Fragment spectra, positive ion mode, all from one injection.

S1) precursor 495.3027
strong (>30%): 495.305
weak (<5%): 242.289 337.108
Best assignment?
Composition C29H45NaO3P+; not identified further. This ion alone may not settle the call. Observed at 558 s.

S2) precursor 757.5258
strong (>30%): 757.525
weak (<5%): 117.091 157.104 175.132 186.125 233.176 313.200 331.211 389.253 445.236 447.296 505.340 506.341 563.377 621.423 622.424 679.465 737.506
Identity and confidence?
Best ion formula, uncertain: C42H75N2NaO6P+. This ion alone may not settle the call. Observed at 565 s.
Peak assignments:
117.091 C6H13O2+
175.132 C9H19O3+
186.125 C11H17NNa+
757.525 precursor

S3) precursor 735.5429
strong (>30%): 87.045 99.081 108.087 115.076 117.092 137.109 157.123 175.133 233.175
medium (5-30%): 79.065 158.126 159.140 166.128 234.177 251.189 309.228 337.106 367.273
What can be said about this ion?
Best ion formula, uncertain: C42H76N2O6P+. A better scan would help confirm this. Observed at 565 s.
Peak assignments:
87.045 C4H7O2+
99.081 C6H11O+
115.076 C6H11O2+
117.092 C6H13O2+
157.123 C9H17O2+
159.140 C9H19O2+
175.133 C9H19O3+

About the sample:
Organism: Homo sapiens
MS platform: maXis
Preparation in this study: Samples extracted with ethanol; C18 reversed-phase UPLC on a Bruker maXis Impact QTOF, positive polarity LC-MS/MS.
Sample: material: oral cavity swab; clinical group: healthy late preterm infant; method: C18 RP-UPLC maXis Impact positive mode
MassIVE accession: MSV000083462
